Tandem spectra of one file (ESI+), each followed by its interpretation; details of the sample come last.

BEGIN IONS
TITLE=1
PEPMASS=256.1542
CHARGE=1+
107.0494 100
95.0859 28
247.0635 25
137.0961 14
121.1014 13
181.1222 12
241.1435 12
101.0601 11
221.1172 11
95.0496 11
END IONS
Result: Likely formula C13H18O4 ([M+NH4]+, ion C13H22NO4+). Eluted at 2.9 min.
Assigned peaks: 221.1172 C13H17O3+ (H2O + NH3 lost) | 181.1222 C11H17O2+ (C2H5NO2 lost) | 137.0961 C9H13O+ | 121.1014 C9H13+ | 107.0494 C7H7O+ | 101.0601 C5H9O2+ | 95.0859 C7H11+ | 95.0496 C6H7O+

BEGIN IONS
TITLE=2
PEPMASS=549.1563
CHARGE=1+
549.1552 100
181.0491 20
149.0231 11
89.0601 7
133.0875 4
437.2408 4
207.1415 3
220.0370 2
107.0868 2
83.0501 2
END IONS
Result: [M+Na]+ of C24H30O13; a weak lead is COc1cc(C(=O)OCC2OC(Oc3cc(OC)c(OC)c(OC)c3)C(O)C(O)C2O)cc(OC)c1O or something close to it. Class: Tannins. A better scan would help confirm this. Eluted at 2.9 min.
Assigned peaks: 549.1552 precursor | 220.0370 C11H8O5+• | 181.0491 C9H9O4+ | 149.0231 C8H5O3+ | 89.0601 C4H9O2+ | 83.0501 C5H7O+
Structure candidates for C24H30O13 [M+Na]+, most likely first: COc1cc(C(=O)OCC2OC(Oc3cc(OC)c(OC)c(OC)c3)C(O)C(O)C2O)cc(OC)c1O: 17% | none of these: 83%

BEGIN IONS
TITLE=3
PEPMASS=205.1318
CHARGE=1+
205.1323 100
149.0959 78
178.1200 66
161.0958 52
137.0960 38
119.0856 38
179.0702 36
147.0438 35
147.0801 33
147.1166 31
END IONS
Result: Tentative composition C10H18N2NaO+. A better scan would help confirm this. Eluted at 3.0 min.

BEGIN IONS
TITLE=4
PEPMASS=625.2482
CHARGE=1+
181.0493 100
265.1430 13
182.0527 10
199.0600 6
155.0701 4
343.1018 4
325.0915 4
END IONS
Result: [M+H]+ of C30H40O14; a weak lead is COc1cc(C(=O)OCC2OC(OC3CC4(C)COC(C)(C3)C4(O)C=CC(C)=CC(=O)O)C(O)C(O)C2O)cc(OC)c1O or something close to it. Class: Tannins. Eluted at 3.0 min.
Assigned peaks: 343.1018 C15H19O9+ | 325.0915 C15H17O8+ | 265.1430 C15H21O4+ | 199.0600 C9H11O5+ | 181.0493 C9H9O4+ | 155.0701 C8H11O3+
Structure candidates for C30H40O14 [M+H]+, most likely first: COc1cc(C(=O)OCC2OC(OC3CC4(C)COC(C)(C3)C4(O)C=CC(C)=CC(=O)O)C(O)C(O)C2O)cc(OC)c1O: 64% | none of these: 36%

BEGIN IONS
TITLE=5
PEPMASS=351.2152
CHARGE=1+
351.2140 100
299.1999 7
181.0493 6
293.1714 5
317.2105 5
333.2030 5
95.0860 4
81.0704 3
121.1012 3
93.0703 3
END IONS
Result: Small ions: 121.1012 C9H13+, 95.0860 C7H11+, 93.0703 C7H9+, 81.0704 C6H9+. No formula scored well. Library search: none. Eluted at 3.0 min.

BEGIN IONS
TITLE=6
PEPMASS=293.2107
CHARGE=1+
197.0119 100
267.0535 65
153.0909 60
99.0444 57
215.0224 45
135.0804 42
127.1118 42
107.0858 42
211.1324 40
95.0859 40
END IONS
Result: Likely formula C18H28O3 ([M+H]+, ion C18H29O3+). Eluted at 3.0 min.
Assigned peaks: 211.1324 C12H19O3+ (C6H10 lost) | 153.0909 C9H13O2+ | 135.0804 C9H11O+ | 127.1118 C8H15O+ | 107.0858 C8H11+ | 99.0444 C5H7O2+ | 95.0859 C7H11+

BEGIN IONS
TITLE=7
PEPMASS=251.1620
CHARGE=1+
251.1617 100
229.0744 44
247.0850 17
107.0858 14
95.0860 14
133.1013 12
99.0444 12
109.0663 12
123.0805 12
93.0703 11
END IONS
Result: Small ions: 99.0444 C5H7O2+, 95.0860 C7H11+. No formula scored well. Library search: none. Eluted at 3.0 min.

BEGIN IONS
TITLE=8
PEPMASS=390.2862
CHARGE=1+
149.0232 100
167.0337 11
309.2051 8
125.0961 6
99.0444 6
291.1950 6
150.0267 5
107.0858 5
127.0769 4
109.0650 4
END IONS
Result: Small ions: 125.0961 C8H13O+, 99.0444 C5H7O2+. No formula scored well. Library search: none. Eluted at 3.0 min.

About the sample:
Listed for the study as a whole: Homo sapiens, environmental samples
Acquired on: Orbitrap (Q-Exactive)
Study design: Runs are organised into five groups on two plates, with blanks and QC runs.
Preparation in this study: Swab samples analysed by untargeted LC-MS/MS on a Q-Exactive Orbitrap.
Sample: material: swab
Accession: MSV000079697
